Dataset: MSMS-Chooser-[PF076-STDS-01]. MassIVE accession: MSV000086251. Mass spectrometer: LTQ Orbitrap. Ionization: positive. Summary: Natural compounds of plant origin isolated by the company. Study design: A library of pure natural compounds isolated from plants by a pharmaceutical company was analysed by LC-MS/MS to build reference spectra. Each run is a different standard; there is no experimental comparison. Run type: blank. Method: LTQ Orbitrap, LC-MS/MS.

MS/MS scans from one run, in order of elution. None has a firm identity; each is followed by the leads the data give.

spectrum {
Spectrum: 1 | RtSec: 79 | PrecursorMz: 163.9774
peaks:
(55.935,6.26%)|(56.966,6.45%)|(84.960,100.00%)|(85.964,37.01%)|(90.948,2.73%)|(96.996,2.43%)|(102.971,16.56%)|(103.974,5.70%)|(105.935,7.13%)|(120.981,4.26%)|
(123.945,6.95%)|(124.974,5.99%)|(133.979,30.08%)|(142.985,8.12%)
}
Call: Reads as inorganic or metal-containing ion. (p = 0.80)

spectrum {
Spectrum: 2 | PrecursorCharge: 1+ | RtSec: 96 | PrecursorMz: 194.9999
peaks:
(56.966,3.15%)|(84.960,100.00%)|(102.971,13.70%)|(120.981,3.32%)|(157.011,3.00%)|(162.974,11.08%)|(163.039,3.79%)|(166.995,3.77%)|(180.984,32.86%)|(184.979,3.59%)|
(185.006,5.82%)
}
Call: Reads as inorganic or metal-containing ion. (p = 0.80)

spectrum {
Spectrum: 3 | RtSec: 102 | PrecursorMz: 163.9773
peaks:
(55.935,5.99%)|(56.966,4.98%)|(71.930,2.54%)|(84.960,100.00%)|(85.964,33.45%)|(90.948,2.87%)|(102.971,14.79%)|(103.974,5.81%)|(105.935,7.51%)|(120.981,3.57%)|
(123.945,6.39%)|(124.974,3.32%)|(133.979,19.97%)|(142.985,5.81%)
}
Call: Reads as inorganic or metal-containing ion. (p = 0.80)

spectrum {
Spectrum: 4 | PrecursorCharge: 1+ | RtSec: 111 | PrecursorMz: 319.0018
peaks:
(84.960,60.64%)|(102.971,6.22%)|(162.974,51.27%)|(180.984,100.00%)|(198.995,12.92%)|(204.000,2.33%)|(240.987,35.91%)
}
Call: Reads as inorganic or metal-containing ion. (p = 0.80)

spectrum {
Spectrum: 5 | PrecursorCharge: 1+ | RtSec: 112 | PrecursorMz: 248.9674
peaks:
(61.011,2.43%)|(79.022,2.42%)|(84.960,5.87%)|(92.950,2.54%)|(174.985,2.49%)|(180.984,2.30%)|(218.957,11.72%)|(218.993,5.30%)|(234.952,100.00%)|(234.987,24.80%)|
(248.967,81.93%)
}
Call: Reads as inorganic or metal-containing ion. (p = 0.80)

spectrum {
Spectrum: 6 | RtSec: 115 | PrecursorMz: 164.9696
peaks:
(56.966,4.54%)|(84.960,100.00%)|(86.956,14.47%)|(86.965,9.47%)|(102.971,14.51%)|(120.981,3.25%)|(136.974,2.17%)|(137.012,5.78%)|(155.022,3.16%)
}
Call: Reads as inorganic or metal-containing ion. (p = 0.80)

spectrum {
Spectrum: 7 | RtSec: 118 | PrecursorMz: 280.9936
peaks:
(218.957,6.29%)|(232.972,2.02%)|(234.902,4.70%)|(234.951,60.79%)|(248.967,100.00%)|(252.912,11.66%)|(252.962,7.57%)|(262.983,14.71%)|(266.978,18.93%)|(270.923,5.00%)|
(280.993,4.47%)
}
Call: Reads as inorganic or metal-containing ion. (p = 0.80)

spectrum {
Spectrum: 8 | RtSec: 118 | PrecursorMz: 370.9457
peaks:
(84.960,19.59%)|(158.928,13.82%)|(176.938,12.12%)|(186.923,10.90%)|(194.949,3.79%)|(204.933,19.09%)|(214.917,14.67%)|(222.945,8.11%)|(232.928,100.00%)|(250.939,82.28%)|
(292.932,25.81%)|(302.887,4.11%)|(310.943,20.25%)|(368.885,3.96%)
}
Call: Reads as inorganic or metal-containing ion. (p = 0.80)

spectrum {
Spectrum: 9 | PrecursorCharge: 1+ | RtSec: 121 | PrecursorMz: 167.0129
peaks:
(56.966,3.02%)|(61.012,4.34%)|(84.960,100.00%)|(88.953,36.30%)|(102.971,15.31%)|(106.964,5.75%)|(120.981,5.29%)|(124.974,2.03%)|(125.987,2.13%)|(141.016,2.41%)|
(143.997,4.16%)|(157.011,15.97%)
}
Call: Reads as inorganic or metal-containing ion. A better scan would help confirm this. (p = 0.77)

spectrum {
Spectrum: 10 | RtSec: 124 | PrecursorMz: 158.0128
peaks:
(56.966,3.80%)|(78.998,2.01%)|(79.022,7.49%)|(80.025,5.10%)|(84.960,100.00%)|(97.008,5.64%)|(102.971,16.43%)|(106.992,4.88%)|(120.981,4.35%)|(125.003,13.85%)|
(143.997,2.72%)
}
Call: Likely calcium adduct ion: CaC4H8NO3+. (p = 0.75)

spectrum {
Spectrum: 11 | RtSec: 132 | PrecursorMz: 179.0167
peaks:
(61.011,4.24%) "C2H5S+"|(72.938,2.86%)|(79.022,5.94%) "C2H7OS+"|(84.960,30.20%)|(101.003,100.00%) "C2H6NaOS+"|(102.970,4.90%)|(134.956,12.13%) "CH4NaO2S2+"|(137.011,4.72%)|(150.951,15.04%)|(152.967,10.02%)|
(155.022,3.13%)|(165.006,6.65%)|(168.961,6.90%)|(175.955,3.72%)
}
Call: Tentative composition C4H12NaO2S2+. (p = 0.86)

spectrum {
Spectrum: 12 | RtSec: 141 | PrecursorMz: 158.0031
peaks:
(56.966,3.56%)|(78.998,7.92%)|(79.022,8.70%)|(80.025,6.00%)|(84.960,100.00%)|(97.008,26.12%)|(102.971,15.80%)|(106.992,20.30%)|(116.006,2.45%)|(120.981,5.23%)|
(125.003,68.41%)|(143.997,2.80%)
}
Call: Likely calcium adduct ion: CaC6H4N3+. (p = 0.67)

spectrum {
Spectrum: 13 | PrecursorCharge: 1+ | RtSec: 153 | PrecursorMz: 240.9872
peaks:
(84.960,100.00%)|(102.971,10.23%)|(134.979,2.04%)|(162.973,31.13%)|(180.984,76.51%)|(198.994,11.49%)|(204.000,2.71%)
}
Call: Reads as inorganic or metal-containing ion. A better scan would help confirm this. (p = 0.73)

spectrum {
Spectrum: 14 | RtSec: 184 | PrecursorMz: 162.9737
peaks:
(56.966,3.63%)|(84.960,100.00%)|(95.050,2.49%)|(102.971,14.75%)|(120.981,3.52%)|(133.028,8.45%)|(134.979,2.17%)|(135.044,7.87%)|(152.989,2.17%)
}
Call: Reads as inorganic or metal-containing ion. (p = 0.80)

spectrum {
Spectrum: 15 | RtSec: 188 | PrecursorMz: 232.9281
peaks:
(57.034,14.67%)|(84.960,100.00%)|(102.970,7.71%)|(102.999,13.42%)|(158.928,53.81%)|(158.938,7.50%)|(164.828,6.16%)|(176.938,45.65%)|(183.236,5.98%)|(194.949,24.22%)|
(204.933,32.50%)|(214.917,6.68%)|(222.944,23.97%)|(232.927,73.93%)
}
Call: Reads as inorganic or metal-containing ion. (p = 0.80)

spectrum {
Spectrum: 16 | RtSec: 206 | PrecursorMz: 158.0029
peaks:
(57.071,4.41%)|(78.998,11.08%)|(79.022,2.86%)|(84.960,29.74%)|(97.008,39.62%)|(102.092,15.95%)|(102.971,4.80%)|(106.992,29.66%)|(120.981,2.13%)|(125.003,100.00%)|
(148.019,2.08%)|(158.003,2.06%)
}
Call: Likely calcium adduct ion: CaC6H4N3+. (p = 0.67)

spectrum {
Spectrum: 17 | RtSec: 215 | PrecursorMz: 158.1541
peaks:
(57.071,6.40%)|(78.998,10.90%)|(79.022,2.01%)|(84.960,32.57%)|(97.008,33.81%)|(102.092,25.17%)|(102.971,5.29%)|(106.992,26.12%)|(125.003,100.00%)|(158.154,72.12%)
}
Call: Tentative composition C9H20NO+. A better scan would help confirm this. Some main peaks are unassigned, so the spectrum may be mixed.

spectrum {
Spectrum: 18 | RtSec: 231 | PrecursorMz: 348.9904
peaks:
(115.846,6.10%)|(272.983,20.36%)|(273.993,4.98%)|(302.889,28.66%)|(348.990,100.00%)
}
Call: Tentative composition C9H18Cl3NaO4P+. Another ion of the same compound would help confirm this.

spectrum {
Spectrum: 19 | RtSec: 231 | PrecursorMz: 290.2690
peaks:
(56.050,5.54%) "C3H6N+"|(57.071,3.55%) "C4H9+"|(58.066,5.68%) "C3H8N+"|(71.086,3.17%) "C5H11+"|(74.061,8.43%) "C3H8NO+"|(85.102,2.03%) "C6H13+"|(88.076,11.84%) "C4H10NO+"|(90.977,3.09%)|(118.086,3.09%) "C5H12NO2+"|(122.081,7.98%) "C4H12NO3+"|
(214.880,1.77%)|(234.951,1.99%)|(242.248,36.67%) "C15H32NO+"|(290.269,100.00%) "C16H36NO3+ precursor"
}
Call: Ion C16H36NO3+, likely [M+H]+ of C16H35NO3; structure open. Likely class: Organonitrogen compounds. (p = 0.89).
Structure candidates for C16H35NO3 [M+H]+, most likely first: N,N-bis(2-hydroxyethyl)dodecan-1-amine oxide, CCCCCCCCCCCC[N+]([O-])(CCO)CCO, p=0.49 | something else, p=0.51

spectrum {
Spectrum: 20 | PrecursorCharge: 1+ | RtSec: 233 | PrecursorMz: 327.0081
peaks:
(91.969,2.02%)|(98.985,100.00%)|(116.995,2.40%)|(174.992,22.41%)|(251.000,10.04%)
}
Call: Tentative composition C9H19Cl3O4P+. (p = 0.80).
Structure candidates for C9H18Cl3O4P [M+H]+, most likely first: Tris(2-chloropropyl) phosphate, CC(Cl)COP(=O)(OCC(C)Cl)OCC(C)Cl, p=0.38 | Tris(1-chloro-2-propyl)phosphate, CC(CCl)OP(=O)(OC(C)CCl)OC(C)CCl, p=0.17 | bis(1-chloropropan-2-yl) 2-chloropropyl phosphate, CC(Cl)COP(=O)(OC(C)CCl)OC(C)CCl, p=0.06 | 1-chloropropan-2-yl bis(2-chloropropyl) phosphate, CC(Cl)COP(=O)(OCC(C)Cl)OC(C)CCl, p=0.04 | Tris(3-chloropropyl) phosphate, O=P(OCCCCl)(OCCCCl)OCCCCl, p=0.04 | something else, p=0.31

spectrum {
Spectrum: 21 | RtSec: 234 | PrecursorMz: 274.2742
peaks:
(57.071,3.14%) "C4H9+"|(70.066,4.84%)|(77.903,2.92%)|(84.960,8.58%)|(88.076,14.50%)|(106.087,9.15%)|(176.939,5.70%)|(194.952,3.10%)|(198.200,3.19%)|(232.928,9.17%)|
(250.938,10.35%)|(256.263,6.28%) "C16H34NO+"|(274.274,100.00%) "C16H36NO2+ precursor"
}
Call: Tentative composition C16H36NO2+. This spectrum alone may not be enough to confirm it. (p = 0.63)

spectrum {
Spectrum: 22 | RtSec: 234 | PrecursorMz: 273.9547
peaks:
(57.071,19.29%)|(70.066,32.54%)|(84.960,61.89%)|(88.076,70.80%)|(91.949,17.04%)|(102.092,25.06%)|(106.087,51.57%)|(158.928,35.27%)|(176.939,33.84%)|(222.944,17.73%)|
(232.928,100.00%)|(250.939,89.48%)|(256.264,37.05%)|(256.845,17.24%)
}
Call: Reads as inorganic or metal-containing ion. A better scan would help confirm this. (p = 0.78)

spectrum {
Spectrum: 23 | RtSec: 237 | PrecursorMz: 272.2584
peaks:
(57.062,2.19%)|(57.071,9.00%) "C4H9+"|(58.066,20.25%) "C3H8N+"|(71.086,4.94%) "C5H11+"|(77.055,2.16%)|(84.960,3.08%)|(85.102,2.77%) "C6H13+"|(104.071,23.21%) "C4H10NO2+"|(192.910,4.14%)|(248.899,4.16%)|
(254.248,9.19%) "C16H32NO+"|(272.258,100.00%) "C16H34NO2+ precursor"
}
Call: Likely 2-(Dodecyldimethylammonio)acetate, CCCCCCCCCCCC[N+](C)(C)CC(=O)[O-] or a close isomer (C16H33NO2, [M+H]+). (p = 0.80).
Structure candidates for C16H33NO2 [M+H]+, most likely first: 2-(Dodecyldimethylammonio)acetate, CCCCCCCCCCCC[N+](C)(C)CC(=O)[O-], p=0.80 | something else, p=0.20

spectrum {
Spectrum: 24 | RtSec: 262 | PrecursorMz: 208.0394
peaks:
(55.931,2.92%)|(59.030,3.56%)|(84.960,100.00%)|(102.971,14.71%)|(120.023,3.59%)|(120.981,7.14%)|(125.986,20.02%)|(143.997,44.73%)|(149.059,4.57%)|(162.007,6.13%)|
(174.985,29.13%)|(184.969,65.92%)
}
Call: Likely calcium adduct ion: CaC7H10N3O2+. (p = 0.66)

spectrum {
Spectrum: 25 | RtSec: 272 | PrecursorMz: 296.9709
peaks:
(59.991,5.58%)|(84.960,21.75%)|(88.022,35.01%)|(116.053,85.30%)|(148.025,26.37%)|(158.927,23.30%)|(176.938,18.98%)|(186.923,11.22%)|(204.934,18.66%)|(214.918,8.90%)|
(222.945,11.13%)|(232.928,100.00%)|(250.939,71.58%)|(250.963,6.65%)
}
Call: Reads as inorganic or metal-containing ion. A better scan would help confirm this. (p = 0.78)

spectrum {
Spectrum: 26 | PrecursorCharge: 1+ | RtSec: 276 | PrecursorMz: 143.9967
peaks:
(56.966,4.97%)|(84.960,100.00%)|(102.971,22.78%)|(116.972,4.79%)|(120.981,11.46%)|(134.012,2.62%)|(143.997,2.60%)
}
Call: Likely calcium adduct ion: CaC4H5N2Na+. (p = 0.80)

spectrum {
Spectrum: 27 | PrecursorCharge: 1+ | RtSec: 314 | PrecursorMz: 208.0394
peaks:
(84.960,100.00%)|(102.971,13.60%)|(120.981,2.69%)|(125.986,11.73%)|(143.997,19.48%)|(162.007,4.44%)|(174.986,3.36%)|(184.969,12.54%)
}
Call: Likely calcium adduct ion: CaC7H10N3O2+. (p = 0.66)

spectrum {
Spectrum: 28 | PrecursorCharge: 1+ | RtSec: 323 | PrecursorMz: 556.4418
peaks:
(62.090,5.98%)|(77.112,7.02%)|(80.982,8.19%) "HO5+"|(89.060,100.00%) "C4H9O2+"|(133.086,63.09%) "C6H13O3+"|(177.112,18.53%) "C8H17O4+"|(286.153,7.28%) "C10H24NO8+"|(371.226,60.74%)|(371.265,7.02%)|(405.411,8.28%)|
(405.468,7.70%)|(556.440,19.20%) "C28H62NO9+ precursor"
}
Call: Likely Octaethylene glycol monododecyl ether, CCCCCCCCCCCCOCCOCCOCCOCCOCCOCCOCCOCCO or a close isomer (C28H58O9, [M+NH4]+). (p = 0.74).
Structure candidates for C28H58O9 [M+NH4]+, most likely first: Octaethylene glycol monododecyl ether, CCCCCCCCCCCCOCCOCCOCCOCCOCCOCCOCCOCCO, p=0.74 | something else, p=0.26

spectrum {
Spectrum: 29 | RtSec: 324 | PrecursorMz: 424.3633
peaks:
(57.071,3.63%)|(71.086,3.02%)|(89.060,85.99%)|(90.977,7.88%)|(91.970,3.42%)|(107.070,2.15%)|(133.086,42.77%)|(151.097,2.94%)|(177.112,7.51%)|(195.123,3.16%)|
(220.935,2.30%)|(239.149,100.00%) "C10H23O6+"|(288.921,2.75%)|(407.336,7.37%) "C22H47O6+"
}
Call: Likely Laureth-5, CCCCCCCCCCCCOCCOCCOCCOCCOCCO or a close isomer (C22H46O6, [M+NH4]+). (p = 0.77).
Structure candidates for C22H46O6 [M+NH4]+, most likely first: Laureth-5, CCCCCCCCCCCCOCCOCCOCCOCCOCCO, p=0.49 | CCCCCCCCCCC(C)OCCOCCOCCOCCOCCO, p=0.17 | CCCCCCCCCC(CC)OCCOCCOCCOCCOCCO, p=0.09 | CCCCCCCC(CCCC)OCCOCCOCCOCCOCCO, p=0.04 | something else, p=0.21
